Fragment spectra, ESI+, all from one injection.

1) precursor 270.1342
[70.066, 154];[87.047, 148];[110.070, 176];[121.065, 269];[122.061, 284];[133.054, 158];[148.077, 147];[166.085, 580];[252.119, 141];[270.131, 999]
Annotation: No formula scored well. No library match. Elutes at 1.6 min.

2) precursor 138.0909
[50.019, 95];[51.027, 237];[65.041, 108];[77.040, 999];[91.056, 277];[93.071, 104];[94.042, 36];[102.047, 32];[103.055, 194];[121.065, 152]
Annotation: Composition C8H12NO+; not identified further. This ion alone may not settle the call. Some main peaks are unassigned, so the spectrum may be mixed. Elutes at 1.5 min.

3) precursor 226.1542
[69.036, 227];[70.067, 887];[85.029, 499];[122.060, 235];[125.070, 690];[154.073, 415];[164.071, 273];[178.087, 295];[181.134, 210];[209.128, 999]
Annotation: Tentative composition C11H20N3O2+. Elutes at 1.6 min.

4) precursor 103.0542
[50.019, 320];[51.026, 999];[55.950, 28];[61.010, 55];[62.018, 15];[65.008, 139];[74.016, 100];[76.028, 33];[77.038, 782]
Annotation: Composition C8H7+; not identified further. This ion alone may not settle the call. Some main peaks are unassigned, so the spectrum may be mixed. Elutes at 1.6 min.

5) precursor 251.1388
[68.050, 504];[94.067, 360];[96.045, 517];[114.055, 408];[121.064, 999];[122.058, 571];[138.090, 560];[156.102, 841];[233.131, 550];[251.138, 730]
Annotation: Small ions: 114.055 C5H8NO2+, 68.050 C4H6N+. No formula scored well. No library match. Elutes at 1.6 min.

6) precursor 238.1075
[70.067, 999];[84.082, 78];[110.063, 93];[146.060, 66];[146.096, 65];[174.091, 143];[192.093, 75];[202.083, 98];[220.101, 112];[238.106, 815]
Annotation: Tentative composition C12H16NO4+. The call may need more than this one scan. Some main peaks are unassigned, so the spectrum may be mixed. Elutes at 1.6 min.

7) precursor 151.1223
[54.049, 51];[55.057, 44];[69.072, 57];[82.066, 69] <C5H8N+ (C4H7N lost)>;[94.065, 58] <C6H8N+ (C3H7N lost)>;[123.054, 63];[123.092, 571] <C7H11N2+ (C2H4 lost)>;[135.091, 67] <C8H11N2+ (CH4 lost)>;[136.100, 158] <C8H12N2+•>;[151.123, 999] <C9H15N2+ precursor>
Annotation: [M+H]+ of C9H14N2; a weak lead is 2-ethyl-3,5,6-trimethylpyrazine, CCc1nc(C)c(C)nc1C or something close to it. Estimated probability 0.51. Elutes at 1.5 min.
Possible structures for C9H14N2 [M+H]+ (probability): 2-ethyl-3,5,6-trimethylpyrazine, CCc1nc(C)c(C)nc1C: 0.23; other: 0.77

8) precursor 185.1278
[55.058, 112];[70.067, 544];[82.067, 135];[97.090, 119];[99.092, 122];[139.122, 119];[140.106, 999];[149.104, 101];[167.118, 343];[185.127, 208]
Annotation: Precursor loses H2O to 167.118, CH3NO to 140.106, CH2O2 to 139.122. Small ions: 99.092 C5H11N2+. No formula scored well. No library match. Elutes at 1.6 min.

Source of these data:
Source given for the study: vinegar
Mass spectrometer: Agilent 5977B,  TripleTOF5600
Sample metadata: material: commercial vinegar
Title: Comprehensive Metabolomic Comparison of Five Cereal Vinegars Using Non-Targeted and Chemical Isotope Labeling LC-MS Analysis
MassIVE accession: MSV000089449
